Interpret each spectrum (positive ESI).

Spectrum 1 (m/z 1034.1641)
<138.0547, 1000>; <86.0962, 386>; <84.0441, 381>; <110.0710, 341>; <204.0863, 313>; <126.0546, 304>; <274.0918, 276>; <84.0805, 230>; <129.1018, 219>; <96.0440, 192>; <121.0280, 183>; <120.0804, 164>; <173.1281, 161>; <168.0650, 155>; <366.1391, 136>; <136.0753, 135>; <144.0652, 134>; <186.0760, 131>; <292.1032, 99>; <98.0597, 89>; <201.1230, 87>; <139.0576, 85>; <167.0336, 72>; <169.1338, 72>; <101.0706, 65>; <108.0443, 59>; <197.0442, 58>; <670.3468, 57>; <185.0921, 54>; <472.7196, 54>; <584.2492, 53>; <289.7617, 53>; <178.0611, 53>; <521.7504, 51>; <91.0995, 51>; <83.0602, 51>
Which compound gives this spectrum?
Fragments with one fitting formula: 173.1281 C8H17N2O2+, 168.0650 C8H10NO3+, 144.0652 C6H10NO3+, 138.0547 C7H8NO2+, 136.0753 C8H10NO+, 129.1018 C6H13N2O+, 126.0546 C6H8NO2+, 120.0804 C8H10N+, 110.0710 C5H8N3+, 108.0443 C6H6NO+, 101.0706 C4H9N2O+, 98.0597 C5H8NO+, 96.0440 C5H6NO+, 86.0962 C5H12N+, 84.0805 C5H10N+, 84.0441 C4H6NO+, 83.0602 C4H7N2+. Commonly read as 120.0804 (phenylalanine immonium), 110.0710 (histidine immonium), 86.0962 (leucine or isoleucine immonium), though other structures fit. No confident formula. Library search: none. Elutes at 442 s. CE 35.

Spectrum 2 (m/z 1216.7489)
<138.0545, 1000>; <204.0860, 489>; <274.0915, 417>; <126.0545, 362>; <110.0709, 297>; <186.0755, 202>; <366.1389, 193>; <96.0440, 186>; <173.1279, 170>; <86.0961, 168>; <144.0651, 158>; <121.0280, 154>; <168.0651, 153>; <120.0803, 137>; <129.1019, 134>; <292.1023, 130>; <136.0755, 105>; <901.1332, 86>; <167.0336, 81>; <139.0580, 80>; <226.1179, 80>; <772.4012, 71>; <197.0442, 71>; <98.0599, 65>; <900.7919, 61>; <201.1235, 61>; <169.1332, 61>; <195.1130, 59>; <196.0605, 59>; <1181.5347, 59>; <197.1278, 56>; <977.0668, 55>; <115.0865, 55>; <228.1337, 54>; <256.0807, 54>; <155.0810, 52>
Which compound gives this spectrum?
Fragments with one fitting formula: 173.1279 C8H17N2O2+, 169.1332 C9H17N2O+, 168.0651 C8H10NO3+, 155.0810 C7H11N2O2+, 144.0651 C6H10NO3+, 138.0545 C7H8NO2+, 136.0755 C8H10NO+, 129.1019 C6H13N2O+, 126.0545 C6H8NO2+, 120.0803 C8H10N+, 115.0865 C5H11N2O+, 110.0709 C5H8N3+, 98.0599 C5H8NO+, 96.0440 C5H6NO+, 86.0961 C5H12N+. Commonly read as 110.0709 (histidine immonium), 86.0961 (leucine or isoleucine immonium), though other structures fit. No confident formula. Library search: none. Elutes at 442 s. CE 35.

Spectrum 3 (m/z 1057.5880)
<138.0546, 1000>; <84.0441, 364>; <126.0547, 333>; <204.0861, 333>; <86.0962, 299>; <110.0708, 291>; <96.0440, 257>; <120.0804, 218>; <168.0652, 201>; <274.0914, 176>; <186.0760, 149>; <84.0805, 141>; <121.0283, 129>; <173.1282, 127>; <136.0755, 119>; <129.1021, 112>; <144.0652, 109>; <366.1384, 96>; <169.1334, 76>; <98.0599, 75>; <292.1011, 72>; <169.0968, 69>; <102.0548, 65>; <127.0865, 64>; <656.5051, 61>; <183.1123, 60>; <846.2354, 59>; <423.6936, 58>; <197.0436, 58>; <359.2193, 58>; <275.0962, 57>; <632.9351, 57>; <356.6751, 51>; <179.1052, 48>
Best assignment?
Fragments with one fitting formula: 173.1282 C8H17N2O2+, 169.1334 C9H17N2O+, 169.0968 C8H13N2O2+, 168.0652 C8H10NO3+, 144.0652 C6H10NO3+, 138.0546 C7H8NO2+, 136.0755 C8H10NO+, 129.1021 C6H13N2O+, 127.0865 C6H11N2O+, 126.0547 C6H8NO2+, 120.0804 C8H10N+, 110.0708 C5H8N3+, 102.0548 C4H8NO2+, 98.0599 C5H8NO+, 96.0440 C5H6NO+, 86.0962 C5H12N+, 84.0805 C5H10N+, 84.0441 C4H6NO+. Commonly read as 120.0804 (phenylalanine immonium), 110.0708 (histidine immonium), 86.0962 (leucine or isoleucine immonium), though other structures fit. No confident formula. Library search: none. Elutes at 442 s. CE 35.

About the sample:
Source: Homo sapiens
Acquired on: Thermo Orbitrap Fusion Lumos Tribrid
Clinical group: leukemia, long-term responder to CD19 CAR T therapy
Method: reversed-phase positive
Material: bone marrow serum
Time: day 28 after CAR T infusion
Treatment: CD19 CAR T cell therapy
This injection: sample source: Bone marrow serum
Data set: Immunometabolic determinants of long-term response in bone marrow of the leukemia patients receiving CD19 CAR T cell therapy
